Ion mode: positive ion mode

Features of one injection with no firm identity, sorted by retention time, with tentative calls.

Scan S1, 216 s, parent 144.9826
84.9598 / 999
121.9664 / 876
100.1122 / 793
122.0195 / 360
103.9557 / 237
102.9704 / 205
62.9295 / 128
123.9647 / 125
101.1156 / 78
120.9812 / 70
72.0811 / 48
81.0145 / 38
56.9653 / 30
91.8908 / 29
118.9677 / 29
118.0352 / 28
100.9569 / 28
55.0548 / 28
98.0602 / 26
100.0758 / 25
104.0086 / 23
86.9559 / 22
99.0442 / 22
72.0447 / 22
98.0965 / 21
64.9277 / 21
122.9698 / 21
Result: Reads as inorganic or metal-containing ion.

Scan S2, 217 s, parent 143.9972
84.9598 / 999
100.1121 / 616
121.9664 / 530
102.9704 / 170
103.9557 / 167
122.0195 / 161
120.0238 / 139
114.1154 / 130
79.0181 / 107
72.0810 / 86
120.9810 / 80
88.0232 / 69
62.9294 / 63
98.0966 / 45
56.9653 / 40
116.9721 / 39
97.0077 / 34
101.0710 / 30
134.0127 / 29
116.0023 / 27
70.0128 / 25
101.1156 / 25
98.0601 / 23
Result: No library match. No formula scored well. Low-mass fragments fit 79.0181 C5H3O+.

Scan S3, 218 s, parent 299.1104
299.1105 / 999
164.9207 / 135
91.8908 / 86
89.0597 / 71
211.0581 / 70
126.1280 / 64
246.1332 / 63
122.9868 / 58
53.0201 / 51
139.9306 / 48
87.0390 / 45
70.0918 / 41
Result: Best ion formula, uncertain: C12H20NaO7+. This scan alone may not settle the call.

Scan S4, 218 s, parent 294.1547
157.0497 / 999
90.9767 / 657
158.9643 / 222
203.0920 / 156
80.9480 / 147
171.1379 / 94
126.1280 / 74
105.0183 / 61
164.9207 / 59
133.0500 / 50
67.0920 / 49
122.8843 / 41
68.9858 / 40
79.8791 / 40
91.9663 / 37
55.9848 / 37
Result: [M+NH4]+ of C12H20O7, probably Triethyl citrate, CCOC(=O)CC(O)(CC(=O)OCC)C(=O)OCC. Likely class: Carboxylic acids and derivatives.
Candidates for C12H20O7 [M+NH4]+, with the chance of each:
Triethyl citrate, CCOC(=O)CC(O)(CC(=O)OCC)C(=O)OCC, p=0.87
not listed, p=0.13
Peak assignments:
105.0183 C3H5O4+ loss of C9H19NO3
133.0500 C5H9O4+ loss of C7H15NO3
157.0497 C7H9O4+ loss of C5H15NO3
171.1379 C10H19O2+ loss of C2H5NO5
203.0920 C9H15O5+ loss of C3H9NO2

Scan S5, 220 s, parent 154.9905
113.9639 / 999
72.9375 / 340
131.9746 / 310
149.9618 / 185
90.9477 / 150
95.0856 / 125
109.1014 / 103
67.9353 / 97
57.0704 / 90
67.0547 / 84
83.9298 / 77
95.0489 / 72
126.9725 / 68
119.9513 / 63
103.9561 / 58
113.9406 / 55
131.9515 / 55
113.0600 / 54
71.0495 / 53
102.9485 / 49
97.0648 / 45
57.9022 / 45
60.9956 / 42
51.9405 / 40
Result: Reads as inorganic or metal-containing ion.

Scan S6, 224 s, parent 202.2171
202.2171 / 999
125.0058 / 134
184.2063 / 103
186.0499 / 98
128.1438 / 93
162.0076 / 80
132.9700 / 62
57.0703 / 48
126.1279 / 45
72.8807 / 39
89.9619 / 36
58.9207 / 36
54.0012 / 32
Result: The ion is C12H28NO+. This scan alone may not settle the call.

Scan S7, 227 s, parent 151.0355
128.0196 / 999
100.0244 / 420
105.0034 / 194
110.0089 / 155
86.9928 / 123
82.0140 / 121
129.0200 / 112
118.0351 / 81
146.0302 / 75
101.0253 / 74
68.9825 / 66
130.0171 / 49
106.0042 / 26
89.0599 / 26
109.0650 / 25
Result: Reads as magnesium adduct ion (MgC5H7N2O2+).

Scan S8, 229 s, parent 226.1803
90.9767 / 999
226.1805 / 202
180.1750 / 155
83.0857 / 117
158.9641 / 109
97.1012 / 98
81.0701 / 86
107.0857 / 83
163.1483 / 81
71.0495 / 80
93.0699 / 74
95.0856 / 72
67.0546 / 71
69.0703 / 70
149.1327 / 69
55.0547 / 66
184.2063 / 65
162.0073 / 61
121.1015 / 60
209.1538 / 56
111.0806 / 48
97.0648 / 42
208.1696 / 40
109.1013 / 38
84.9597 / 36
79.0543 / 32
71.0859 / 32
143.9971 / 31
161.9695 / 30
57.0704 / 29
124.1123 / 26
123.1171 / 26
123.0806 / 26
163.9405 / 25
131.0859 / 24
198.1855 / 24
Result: Best ion formula, uncertain: C13H24NO2+. Much of the strong signal is not assigned to this ion.

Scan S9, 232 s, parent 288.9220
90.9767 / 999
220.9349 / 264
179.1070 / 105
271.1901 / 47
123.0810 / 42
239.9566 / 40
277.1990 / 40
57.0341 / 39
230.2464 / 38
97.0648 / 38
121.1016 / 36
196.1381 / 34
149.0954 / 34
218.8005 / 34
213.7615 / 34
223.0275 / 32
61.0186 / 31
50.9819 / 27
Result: Reads as inorganic or metal-containing ion. This scan alone may not settle the call.

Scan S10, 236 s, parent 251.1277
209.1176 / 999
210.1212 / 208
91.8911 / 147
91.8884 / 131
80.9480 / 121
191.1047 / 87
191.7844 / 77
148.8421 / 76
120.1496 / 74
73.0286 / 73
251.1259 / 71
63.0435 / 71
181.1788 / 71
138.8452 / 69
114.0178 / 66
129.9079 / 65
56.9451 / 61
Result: Best ion formula, uncertain: C14H19O4+.
Candidates, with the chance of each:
CCCCCc1oc(CCC(=O)O)c(C(=O)O)c1C as [M+H-H2O]+, p=0.17
methyl 4-acetyloxy-2,3,5,6-tetramethylbenzoate, COC(=O)c1c(C)c(C)c(OC(C)=O)c(C)c1C as [M+H]+, p=0.11
(2-butyl-2-methyl-1,3-benzodioxol-5-yl) acetate, CCCCC1(C)Oc2ccc(OC(C)=O)cc2O1 as [M+H]+, p=0.04
not listed, p=0.68
Peak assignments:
63.0435 C2H7O2+ loss of C12H12O2
73.0286 C3H5O2+ loss of C11H14O2
209.1176 C12H17O3+ loss of C2H2O
251.1259 C14H19O4+ (precursor)

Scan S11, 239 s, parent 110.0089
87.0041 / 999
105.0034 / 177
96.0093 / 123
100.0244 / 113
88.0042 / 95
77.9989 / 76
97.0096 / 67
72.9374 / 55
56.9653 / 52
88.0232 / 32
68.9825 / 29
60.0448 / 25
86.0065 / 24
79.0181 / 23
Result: Reads as magnesium adduct ion (MgC3H4NO2+).

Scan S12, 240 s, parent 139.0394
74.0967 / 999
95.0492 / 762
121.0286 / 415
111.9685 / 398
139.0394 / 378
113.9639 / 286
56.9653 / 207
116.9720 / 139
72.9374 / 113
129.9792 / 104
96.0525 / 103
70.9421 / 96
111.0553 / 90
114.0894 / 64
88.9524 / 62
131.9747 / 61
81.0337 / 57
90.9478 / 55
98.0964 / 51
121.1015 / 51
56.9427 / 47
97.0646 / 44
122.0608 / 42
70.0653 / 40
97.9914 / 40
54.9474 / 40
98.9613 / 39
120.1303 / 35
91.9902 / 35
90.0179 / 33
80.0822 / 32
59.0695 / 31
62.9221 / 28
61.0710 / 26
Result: Ion C7H7O3+, likely [M+H]+ of C7H6O3; structure open.

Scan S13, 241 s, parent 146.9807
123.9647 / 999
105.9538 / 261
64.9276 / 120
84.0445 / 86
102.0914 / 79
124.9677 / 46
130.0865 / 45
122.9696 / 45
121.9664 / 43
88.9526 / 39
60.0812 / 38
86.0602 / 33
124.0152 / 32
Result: Reads as inorganic or metal-containing ion.

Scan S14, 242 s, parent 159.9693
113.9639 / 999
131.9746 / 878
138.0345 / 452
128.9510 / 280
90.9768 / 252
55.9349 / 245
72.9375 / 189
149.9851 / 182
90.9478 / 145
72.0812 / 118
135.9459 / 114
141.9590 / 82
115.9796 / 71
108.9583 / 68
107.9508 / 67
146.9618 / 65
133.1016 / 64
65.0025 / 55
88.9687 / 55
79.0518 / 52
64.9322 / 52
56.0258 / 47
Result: Reads as inorganic or metal-containing ion.

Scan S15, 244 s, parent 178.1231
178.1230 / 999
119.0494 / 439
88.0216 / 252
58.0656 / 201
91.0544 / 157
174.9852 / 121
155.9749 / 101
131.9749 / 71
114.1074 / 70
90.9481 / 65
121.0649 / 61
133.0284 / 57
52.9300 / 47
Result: The ion is C11H16NO+. This scan alone may not settle the call.
Candidates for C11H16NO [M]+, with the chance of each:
(2-formylphenyl)methyl-trimethylazanium, C[N+](C)(C)Cc1ccccc1C=O, p=0.26
trimethyl(phenacyl)azanium, C[N+](C)(C)CC(=O)c1ccccc1, p=0.16
(3-formylphenyl)methyl-trimethylazanium, C[N+](C)(C)Cc1cccc(C=O)c1, p=0.08
(4-formylphenyl)methyl-trimethylazanium, C[N+](C)(C)Cc1ccc(C=O)cc1, p=0.05
not listed, p=0.45
Peak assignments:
58.0656 C3H8N+ loss of C8H8O
91.0544 C7H7+ loss of C4H9NO
119.0494 C8H7O+ loss of C3H9N
121.0649 C8H9O+ loss of C3H7N
178.1230 C11H16NO+ (precursor)

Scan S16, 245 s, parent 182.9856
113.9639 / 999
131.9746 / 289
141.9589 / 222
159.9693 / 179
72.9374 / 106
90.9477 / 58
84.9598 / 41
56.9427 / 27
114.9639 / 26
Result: Reads as inorganic or metal-containing ion.
